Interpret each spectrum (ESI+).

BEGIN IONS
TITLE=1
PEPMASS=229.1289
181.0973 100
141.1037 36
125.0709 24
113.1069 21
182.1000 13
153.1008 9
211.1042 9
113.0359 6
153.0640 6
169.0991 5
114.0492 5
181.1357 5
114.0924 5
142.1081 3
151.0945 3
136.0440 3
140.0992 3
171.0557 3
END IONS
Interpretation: Small ions: 113.1069 C6H13N2+. Tentative formulas, best first: C9H17N4O3+, score 0.20. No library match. Observed at 536 s.

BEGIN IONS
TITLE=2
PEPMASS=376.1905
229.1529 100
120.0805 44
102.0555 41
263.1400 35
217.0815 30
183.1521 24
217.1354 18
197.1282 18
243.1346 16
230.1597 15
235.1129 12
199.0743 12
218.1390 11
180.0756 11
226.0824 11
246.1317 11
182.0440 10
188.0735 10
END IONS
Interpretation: Small ions: 102.0555 C4H8NO2+. Tentative formulas, best first: C16H30N3O5S+, score 0.16. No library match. Observed at 523 s.

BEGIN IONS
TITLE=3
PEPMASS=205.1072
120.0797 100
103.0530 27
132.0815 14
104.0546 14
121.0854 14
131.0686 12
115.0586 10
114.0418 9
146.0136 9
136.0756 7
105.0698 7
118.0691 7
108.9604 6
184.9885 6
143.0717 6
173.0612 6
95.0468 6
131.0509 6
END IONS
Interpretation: Tentative formulas, best first: C9H17O5+, score 0.42. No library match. Observed at 527 s.

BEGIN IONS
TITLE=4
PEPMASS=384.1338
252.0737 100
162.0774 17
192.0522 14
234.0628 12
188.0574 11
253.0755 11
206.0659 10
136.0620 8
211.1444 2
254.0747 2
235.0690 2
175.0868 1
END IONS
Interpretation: Formula: undetermined. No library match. Observed at 544 s.

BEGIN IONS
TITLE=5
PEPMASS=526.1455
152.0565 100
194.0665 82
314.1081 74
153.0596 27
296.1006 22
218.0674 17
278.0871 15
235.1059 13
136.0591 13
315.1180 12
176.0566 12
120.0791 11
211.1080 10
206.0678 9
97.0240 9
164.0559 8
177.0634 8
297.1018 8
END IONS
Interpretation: Tentative formulas, best first: C27H23F3N3O3S+, score 0.31. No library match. Observed at 561 s.

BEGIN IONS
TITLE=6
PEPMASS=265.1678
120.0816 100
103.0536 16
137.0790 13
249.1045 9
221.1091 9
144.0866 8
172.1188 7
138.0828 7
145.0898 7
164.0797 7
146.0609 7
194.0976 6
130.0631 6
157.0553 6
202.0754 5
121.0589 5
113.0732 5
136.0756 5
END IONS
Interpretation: Tentative formulas, best first: C18H21N2+, score 0.27. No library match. Observed at 524 s.

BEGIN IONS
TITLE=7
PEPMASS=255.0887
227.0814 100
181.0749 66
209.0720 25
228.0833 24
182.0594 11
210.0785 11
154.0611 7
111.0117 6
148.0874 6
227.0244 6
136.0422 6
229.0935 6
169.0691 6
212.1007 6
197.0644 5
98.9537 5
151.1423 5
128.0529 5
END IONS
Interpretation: Ion formula probably C13H11N4O2+. Observed at 620 s.

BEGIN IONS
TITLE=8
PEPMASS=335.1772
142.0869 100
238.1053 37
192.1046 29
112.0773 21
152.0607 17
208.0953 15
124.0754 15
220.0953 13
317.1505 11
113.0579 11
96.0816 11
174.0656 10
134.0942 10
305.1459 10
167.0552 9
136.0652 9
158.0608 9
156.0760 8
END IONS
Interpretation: Small ions: 112.0773 C6H10NO+, 96.0816 C6H10N+. Formula: undetermined. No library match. Observed at 559 s.

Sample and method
Organism listed for the study: Colostethus panamansis
Instrument: maXis
Extract: ethyl acetate
Setting: ventral skin
Medium: R2A broth
Data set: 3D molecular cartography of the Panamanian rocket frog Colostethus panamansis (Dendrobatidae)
